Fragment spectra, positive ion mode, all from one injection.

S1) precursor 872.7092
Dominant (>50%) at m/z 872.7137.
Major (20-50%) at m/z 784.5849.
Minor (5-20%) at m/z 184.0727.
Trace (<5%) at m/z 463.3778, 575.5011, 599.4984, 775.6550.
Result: Tentative composition C50H99NO8P+. A better scan would help confirm this. RT = 538 s

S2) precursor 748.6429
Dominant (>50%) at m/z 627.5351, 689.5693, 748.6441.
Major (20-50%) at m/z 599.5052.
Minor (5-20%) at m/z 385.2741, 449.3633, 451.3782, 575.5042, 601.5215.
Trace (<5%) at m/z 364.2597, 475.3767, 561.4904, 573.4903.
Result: Tentative composition C46H86NO6+. A better scan would help confirm this. RT = 547 s

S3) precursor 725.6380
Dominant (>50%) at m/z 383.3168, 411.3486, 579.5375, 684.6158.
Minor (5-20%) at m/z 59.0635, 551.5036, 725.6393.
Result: Tentative formulas, best first: C43H85N2O6+ (score 0.16, explains 93%). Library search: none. RT = 550 s

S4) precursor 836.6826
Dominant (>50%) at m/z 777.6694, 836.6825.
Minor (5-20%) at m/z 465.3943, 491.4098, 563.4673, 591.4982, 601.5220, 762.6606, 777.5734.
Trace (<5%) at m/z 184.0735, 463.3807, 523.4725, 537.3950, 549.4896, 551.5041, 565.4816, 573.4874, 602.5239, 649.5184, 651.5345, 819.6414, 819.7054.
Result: Tentative composition C53H90NO6+. A better scan would help confirm this. RT = 555 s

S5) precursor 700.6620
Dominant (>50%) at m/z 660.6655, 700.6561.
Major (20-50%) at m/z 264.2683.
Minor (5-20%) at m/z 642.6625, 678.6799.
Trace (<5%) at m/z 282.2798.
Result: Tentatively the lipid Cer 44:1;O2 (C44H87NO3, [M+Na]+). This ion alone may not settle the call. RT = 557 s.
Assigned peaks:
264.2683 C18H34N+
282.2798 C18H36NO+
700.6561 C44H87NNaO3+ precursor

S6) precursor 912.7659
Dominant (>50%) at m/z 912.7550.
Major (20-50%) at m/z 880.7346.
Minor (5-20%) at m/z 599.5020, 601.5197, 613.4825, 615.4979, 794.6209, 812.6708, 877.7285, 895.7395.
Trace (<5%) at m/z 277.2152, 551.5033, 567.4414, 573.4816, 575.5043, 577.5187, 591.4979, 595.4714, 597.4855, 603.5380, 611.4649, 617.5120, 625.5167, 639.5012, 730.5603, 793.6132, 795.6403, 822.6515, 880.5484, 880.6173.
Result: Tentative composition C57H102NO7+. RT = 559 s.
Assigned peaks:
567.4414 C37H59O4+
575.5043 C37H67O4+
577.5187 C37H69O4+
591.4979 C37H67O5+
597.4855 C39H65O4+
599.5020 C39H67O4+
601.5197 C39H69O4+
611.4649 C39H63O5+
613.4825 C39H65O5+
615.4979 C39H67O5+
617.5120 C39H69O5+
639.5012 C41H67O5+
730.5603 C44H76NO7+
812.6708 C55H88O4+•
877.7285 C57H97O6+ (loss of H2O + NH3)
895.7395 C57H99O7+ (loss of NH3)

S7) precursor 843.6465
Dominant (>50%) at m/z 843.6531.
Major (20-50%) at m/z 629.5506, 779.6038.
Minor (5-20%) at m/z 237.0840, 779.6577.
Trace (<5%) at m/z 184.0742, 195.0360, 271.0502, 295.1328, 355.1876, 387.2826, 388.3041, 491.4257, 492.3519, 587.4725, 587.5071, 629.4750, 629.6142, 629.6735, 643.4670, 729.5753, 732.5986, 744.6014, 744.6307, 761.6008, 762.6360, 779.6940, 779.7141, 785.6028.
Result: Tentative composition C53H88NaO6+. This ion alone may not settle the call. RT = 560 s

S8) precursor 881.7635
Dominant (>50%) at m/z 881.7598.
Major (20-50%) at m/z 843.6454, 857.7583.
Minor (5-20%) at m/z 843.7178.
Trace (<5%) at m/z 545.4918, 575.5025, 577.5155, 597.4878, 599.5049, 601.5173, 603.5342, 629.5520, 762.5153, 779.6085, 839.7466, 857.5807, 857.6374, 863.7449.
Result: Tentative composition C57H101O6+. RT = 560 s

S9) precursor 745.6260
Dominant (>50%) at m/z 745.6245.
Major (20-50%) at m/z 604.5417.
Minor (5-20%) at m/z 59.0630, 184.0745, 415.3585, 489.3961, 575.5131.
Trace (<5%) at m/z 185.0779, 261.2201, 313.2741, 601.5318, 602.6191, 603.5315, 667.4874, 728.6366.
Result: Tentative composition C42H86N2O6P+. A better scan would help confirm this. RT = 562 s.
Assigned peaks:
313.2741 C19H37O3+
601.5318 C36H74O4P+
604.5417 C35H75NO4P+
745.6245 C42H86N2O6P+ precursor

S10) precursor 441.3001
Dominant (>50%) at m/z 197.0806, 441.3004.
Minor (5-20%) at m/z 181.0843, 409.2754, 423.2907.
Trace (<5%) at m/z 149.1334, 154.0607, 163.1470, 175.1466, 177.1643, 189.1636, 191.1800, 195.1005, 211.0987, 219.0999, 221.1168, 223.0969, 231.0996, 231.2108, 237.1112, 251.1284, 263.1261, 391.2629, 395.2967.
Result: Tentative composition C28H41O4+. RT = 564 s.
Assigned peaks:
149.1334 C11H17+
197.0806 C10H13O4+
231.2108 C17H27+
237.1112 C13H17O4+
251.1284 C14H19O4+
395.2967 C27H39O2+ (loss of CH2O2)
409.2754 C27H37O3+ (loss of CH4O)
423.2907 C28H39O3+ (loss of H2O)
441.3004 C28H41O4+ precursor
Ranked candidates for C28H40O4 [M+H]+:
CCCCCC=CCC=CCC=CCC=CCCCC1=C(C)C(=O)C(OC)=C(OC)C1=O, p=0.30
none of these, p=0.70

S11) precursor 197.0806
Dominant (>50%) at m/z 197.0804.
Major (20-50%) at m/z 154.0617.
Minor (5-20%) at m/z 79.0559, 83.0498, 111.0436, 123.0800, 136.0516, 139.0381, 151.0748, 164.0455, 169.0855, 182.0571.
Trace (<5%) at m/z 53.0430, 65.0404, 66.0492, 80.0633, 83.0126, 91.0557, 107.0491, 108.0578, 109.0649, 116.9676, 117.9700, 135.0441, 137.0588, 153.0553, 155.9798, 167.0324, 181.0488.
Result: Ion C10H13O4+, likely [M+H]+ of C10H12O4; structure open. RT = 567 s.
Assigned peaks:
83.0498 C5H7O+
107.0491 C7H7O+ (loss of C3H6O3)
111.0436 C6H7O2+ (loss of C4H6O2)
123.0800 C8H11O+ (loss of C2H2O3)
135.0441 C8H7O2+ (loss of C2H6O2)
136.0516 C8H8O2+•
151.0748 C9H11O2+ (loss of CH2O2)
169.0855 C9H13O3+ (loss of CO)
182.0571 C9H10O4+•
197.0804 C10H13O4+ precursor
Ranked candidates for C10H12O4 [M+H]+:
2,6-dimethoxy-3,5-dimethylcyclohexa-2,5-diene-1,4-dione, COC1=C(C)C(=O)C(C)=C(OC)C1=O, p=0.07
Aurantiogliocladin, COC1=C(OC)C(=O)C(C)=C(C)C1=O, p=0.05
4,5-dimethoxy-3,6-dimethylcyclohexa-3,5-diene-1,2-dione, COC1=C(C)C(=O)C(=O)C(C)=C1OC, p=0.04
none of these, p=0.84

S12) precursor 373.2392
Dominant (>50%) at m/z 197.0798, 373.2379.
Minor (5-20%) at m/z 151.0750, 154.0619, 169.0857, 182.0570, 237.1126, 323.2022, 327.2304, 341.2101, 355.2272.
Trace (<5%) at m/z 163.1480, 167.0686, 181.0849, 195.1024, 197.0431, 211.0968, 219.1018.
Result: Ion formula C23H33O4+; adduct and structure open. A better scan would help confirm this. RT = 567 s

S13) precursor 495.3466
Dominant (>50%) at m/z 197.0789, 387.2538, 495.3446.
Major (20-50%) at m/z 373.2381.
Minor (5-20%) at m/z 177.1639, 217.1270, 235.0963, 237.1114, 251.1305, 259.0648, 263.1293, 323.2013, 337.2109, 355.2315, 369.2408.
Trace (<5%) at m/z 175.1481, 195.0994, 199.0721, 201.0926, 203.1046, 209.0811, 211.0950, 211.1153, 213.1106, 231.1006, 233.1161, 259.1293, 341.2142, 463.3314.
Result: Tentative composition C32H47O4+. A better scan would help confirm this. RT = 567 s

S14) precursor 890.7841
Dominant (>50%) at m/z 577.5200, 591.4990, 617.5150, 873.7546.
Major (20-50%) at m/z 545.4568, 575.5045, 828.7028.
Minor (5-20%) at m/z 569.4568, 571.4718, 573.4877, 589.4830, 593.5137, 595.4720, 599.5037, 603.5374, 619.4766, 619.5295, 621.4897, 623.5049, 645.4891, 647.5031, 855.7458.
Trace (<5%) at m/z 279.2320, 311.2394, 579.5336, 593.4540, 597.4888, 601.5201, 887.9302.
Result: Tentative composition C55H104NO7+. RT = 573 s.
Assigned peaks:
545.4568 C35H61O4+
573.4877 C37H65O4+
575.5045 C37H67O4+
577.5200 C37H69O4+
579.5336 C37H71O4+
589.4830 C37H65O5+
591.4990 C37H67O5+
593.5137 C37H69O5+
603.5374 C39H71O4+
617.5150 C39H69O5+
619.5295 C39H71O5+
855.7458 C55H99O6+ (loss of H2O + NH3)
873.7546 C55H101O7+ (loss of NH3)

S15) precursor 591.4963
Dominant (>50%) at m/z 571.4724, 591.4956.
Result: Tentative formulas, best first: C35H68NaO5+ (score 0.18, explains 73%); C32H67N2O7+ (score 0.17, explains 66%); C37H67O5+ (score 0.14, explains 66%). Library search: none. RT = 580 s

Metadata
Species: Rattus norvegicus
Preparation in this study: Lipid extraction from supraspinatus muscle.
Time: 30 days after surgery
Setting: right shoulder
Health: rotator cuff tear
Material: supraspinatus muscle
Title: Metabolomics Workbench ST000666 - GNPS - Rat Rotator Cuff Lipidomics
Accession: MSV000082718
